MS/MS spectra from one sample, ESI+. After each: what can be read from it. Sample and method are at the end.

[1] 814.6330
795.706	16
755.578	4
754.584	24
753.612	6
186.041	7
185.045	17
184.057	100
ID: Ion formula C46H89NO8P+; adduct and structure open. A better scan would help confirm this. Elutes at 1325 s.

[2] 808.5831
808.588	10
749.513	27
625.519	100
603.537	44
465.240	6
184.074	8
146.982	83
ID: Fragments: 749.513 C41H75NaO8P+, 603.537 C39H71O4+, 146.982 C2H5NaO4P+. Best ion formula, uncertain: C44H84NNaO8P+. Class: Glycerophospholipids. Elutes at 1258 s.

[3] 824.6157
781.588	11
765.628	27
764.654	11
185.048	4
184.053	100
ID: Best ion formula, uncertain: C47H87NO8P+. Elutes at 1292 s.

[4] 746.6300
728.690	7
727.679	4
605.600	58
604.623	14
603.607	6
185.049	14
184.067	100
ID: Best ion formula, uncertain: C42H86N2O6P+. What was isolated is the M+1 isotope of that ion. Elutes at 1275 s.

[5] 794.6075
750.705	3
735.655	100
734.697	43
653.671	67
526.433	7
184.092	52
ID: Best ion formula, uncertain: C46H85NO7P+. A better scan would help confirm this. Some main peaks are unassigned, so the spectrum may be mixed. Elutes at 1297 s.

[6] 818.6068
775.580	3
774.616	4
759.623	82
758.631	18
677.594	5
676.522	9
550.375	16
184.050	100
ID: Best ion formula, uncertain: C48H85NO7P+. A better scan would help confirm this. Elutes at 1266 s.

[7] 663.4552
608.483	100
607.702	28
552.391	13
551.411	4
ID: Ion formula C42H64O4P+; adduct and structure open. A better scan would help confirm this. Elutes at 1274 s.

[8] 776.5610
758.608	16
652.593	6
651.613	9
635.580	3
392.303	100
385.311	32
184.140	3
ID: Ion formula C45H79NO7P+; adduct and structure open. A better scan would help confirm this. Elutes at 1287 s.

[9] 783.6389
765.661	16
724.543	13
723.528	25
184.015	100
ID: Probably SM 40:3;O2, C45H87N2O6P, as [M+H]+. A better scan would help confirm this. Elutes at 1240 s.

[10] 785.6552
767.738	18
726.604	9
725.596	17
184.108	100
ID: Ion formula C45H90N2O6P+; adduct and structure open. A better scan would help confirm this. Elutes at 1316 s.

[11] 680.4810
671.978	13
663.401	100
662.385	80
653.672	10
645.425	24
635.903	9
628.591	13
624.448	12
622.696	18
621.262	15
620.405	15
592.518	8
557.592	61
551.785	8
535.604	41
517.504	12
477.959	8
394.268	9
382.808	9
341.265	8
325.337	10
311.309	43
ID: Best ion formula, uncertain: C42H67NO4P+. This ion alone may not settle the call. Elutes at 1270 s.

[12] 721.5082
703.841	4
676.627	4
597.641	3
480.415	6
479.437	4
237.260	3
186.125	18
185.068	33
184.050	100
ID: Best ion formula, uncertain: C38H73O12+. A better scan would help confirm this. Some main peaks are unassigned, so the spectrum may be mixed. Elutes at 1274 s.

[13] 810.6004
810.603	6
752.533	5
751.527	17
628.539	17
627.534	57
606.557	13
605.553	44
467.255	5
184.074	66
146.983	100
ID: Ion formula C44H86NNaO8P+; adduct and structure open. A better scan would help confirm this. Elutes at 1316 s.

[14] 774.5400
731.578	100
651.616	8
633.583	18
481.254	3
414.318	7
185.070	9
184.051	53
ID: Best ion formula, uncertain: C43H78NNaO7P+. A better scan would help confirm this. Some main peaks are unassigned, so the spectrum may be mixed. Elutes at 1314 s.

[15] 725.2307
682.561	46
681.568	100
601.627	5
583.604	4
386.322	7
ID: Best ion formula, uncertain: C33H41O18+. A better scan would help confirm this. Some main peaks are unassigned, so the spectrum may be mixed. Elutes at 1303 s.

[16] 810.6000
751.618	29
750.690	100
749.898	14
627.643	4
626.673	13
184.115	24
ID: Best ion formula, uncertain: C46H85NO8P+. A better scan would help confirm this. Some main peaks are unassigned, so the spectrum may be mixed. Elutes at 1261 s.

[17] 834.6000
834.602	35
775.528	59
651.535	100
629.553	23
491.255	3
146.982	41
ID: Best ion formula, uncertain: C46H86NNaO8P+. Elutes at 1277 s.

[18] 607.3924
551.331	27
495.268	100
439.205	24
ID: Peaks explained: 551.331 C34H48O4P+, 495.268 C30H40O4P+, 439.205 C26H32O4P+. C38H56O4P+; most likely C38H55O4P as [M+H]+. No structure assigned. Class: Organic phosphoric acids and derivatives. Elutes at 1268 s.
Ranked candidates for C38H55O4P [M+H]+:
  CC(C)(C)c1ccc(OP(=O)(Oc2ccc(C(C)(C)C)cc2C(C)(C)C)Oc2ccc(C(C)(C)C)cc2C(C)(C)C)cc1 (in silico) (16%)
  (2-tert-butylphenyl) bis(2,4-ditert-butylphenyl) phosphate, CC(C)(C)c1ccc(OP(=O)(Oc2ccccc2C(C)(C)C)Oc2ccc(C(C)(C)C)cc2C(C)(C)C)c(C(C)(C)C)c1 (4%)
  something else (80%)

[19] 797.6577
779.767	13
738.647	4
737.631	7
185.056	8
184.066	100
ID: Tentatively the lipid SM 41:3;O2 (C46H89N2O6P, [M+H]+). A better scan would help confirm this. Elutes at 1289 s.

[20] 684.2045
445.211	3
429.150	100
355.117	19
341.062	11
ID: Likely siloxane background ion. A better scan would help confirm this. Elutes at 1309 s.

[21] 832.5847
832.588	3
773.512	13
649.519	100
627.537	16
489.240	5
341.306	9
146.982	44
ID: Main product ions: 773.512 C43H75NaO8P+, 627.537 C41H71O4+, 146.982 C2H5NaO4P+. Tentatively the lipid PC 38:4 (C46H84NO8P, [M+Na]+). Elutes at 1246 s.

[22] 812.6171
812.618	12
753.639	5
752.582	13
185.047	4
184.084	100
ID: Best ion formula, uncertain: C46H87NO8P+. A better scan would help confirm this. Some main peaks are unassigned, so the spectrum may be mixed. Elutes at 1263 s.

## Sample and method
Mass spectrometer: LTQ Velos ETD
Sample: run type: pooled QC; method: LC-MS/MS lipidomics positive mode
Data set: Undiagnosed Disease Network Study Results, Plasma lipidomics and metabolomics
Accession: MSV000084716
